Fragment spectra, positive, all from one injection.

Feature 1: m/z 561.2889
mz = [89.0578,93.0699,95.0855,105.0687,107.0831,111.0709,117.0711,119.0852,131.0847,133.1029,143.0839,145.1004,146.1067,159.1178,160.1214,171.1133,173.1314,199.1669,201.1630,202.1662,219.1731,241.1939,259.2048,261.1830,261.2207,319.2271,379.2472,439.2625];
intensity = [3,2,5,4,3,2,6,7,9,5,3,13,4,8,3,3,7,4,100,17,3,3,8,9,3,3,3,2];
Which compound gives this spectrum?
Fragments with one fitting formula: 173.1314 C13H17+, 145.1004 C11H13+, 131.0847 C10H11+, 119.0852 C9H11+, 95.0855 C7H11+. RT = 3.8 min

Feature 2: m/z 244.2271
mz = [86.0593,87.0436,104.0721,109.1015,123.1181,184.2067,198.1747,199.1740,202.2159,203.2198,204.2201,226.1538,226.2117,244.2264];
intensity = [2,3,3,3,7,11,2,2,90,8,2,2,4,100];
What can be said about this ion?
Likely formula C14H29NO2 ([M+H]+, ion C14H30NO2+). This scan alone may not settle the call. RT = 3.8 min.
Chance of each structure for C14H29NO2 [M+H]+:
  N-(12-hydroxydodecyl)acetamide, CC(=O)NCCCCCCCCCCCCO, p=0.13
  something else, p=0.87
Assigned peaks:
  184.2067 C12H26N+ (C2H4O2 lost)
  202.2159 C12H28NO+ (C2H2O lost)
  244.2264 C14H30NO2+ (precursor)

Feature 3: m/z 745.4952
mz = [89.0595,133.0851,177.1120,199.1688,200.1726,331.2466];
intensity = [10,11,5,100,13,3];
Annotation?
[M+H]+ of C36H72O15; best candidate, uncertain: CCCCCCCCCC(=O)OCCOCCOCCOCCOCCOCCOCCOCCOCCOCCOCCOCCOCCO. RT = 3.8 min.
Chance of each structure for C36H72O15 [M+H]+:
  CCCCCCCCCC(=O)OCCOCCOCCOCCOCCOCCOCCOCCOCCOCCOCCOCCOCCO, p=0.68
  something else, p=0.32
Assigned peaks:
  89.0595 C4H9O2+
  133.0851 C6H13O3+
  177.1120 C8H17O4+
  199.1688 C12H23O2+

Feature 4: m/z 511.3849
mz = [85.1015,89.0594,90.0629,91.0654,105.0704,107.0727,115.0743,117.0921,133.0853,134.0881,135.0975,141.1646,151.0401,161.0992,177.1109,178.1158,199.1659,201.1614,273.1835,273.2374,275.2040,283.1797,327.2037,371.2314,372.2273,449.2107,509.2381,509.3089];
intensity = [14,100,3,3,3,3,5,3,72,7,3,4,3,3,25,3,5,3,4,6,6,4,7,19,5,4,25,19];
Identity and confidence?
Best ion formula, uncertain: C26H55O9+. This scan alone may not settle the call. RT = 4.0 min.
Chance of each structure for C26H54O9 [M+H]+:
  CCCCCCCCCCOCCOCCOCCOCCOCCOCCOCCOCCO, p=0.28
  CCCCCCC(CCC)OCCOCCOCCOCCOCCOCCOCCOCCO, p=0.04
  something else, p=0.68
Assigned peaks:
  85.1015 C6H13+
  89.0594 C4H9O2+
  115.0743 C6H11O2+
  133.0853 C6H13O3+
  177.1109 C8H17O4+
  273.1835 C18H25O2+

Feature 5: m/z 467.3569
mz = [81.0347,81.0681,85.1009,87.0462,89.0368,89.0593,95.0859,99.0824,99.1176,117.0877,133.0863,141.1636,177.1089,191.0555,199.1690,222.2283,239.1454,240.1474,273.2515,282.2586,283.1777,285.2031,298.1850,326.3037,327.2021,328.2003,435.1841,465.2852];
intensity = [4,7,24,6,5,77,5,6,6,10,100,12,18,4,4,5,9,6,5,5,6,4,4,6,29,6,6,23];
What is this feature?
Best ion formula, uncertain: C24H51O8+. This ion alone may not settle the call. RT = 4.1 min.
Assigned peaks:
  85.1009 C6H13+
  89.0593 C4H9O2+
  95.0859 C7H11+
  133.0863 C6H13O3+
  141.1636 C10H21+
  327.2021 C14H31O8+ (C10H20 lost)

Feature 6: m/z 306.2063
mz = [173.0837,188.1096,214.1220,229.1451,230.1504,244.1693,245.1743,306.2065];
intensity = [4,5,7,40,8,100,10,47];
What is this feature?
Likely formula C18H27NO3 ([M+H]+, ion C18H28NO3+). RT = 4.1 min.
Assigned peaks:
  229.1451 C15H19NO+•
  244.1693 C16H22NO+ (C2H6O2 lost)
  306.2065 C18H28NO3+ (precursor)

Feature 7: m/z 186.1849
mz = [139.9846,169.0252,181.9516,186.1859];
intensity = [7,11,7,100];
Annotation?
Best ion formula, uncertain: C11H24NO+. RT = 4.1 min

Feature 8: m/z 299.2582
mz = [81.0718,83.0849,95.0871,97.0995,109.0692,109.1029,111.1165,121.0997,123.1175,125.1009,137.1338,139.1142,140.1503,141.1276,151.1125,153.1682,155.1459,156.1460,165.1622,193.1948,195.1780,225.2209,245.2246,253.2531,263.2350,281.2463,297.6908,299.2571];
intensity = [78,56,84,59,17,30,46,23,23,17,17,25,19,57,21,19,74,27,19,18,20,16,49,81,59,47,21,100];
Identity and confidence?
The ion is C18H35O3+. RT = 4.1 min

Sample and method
Organism: Homo sapiens
Instrument: maXis
Method: maXis QTOF LC-MS
Treatment: diet with fewer than 10 types of plants
Project: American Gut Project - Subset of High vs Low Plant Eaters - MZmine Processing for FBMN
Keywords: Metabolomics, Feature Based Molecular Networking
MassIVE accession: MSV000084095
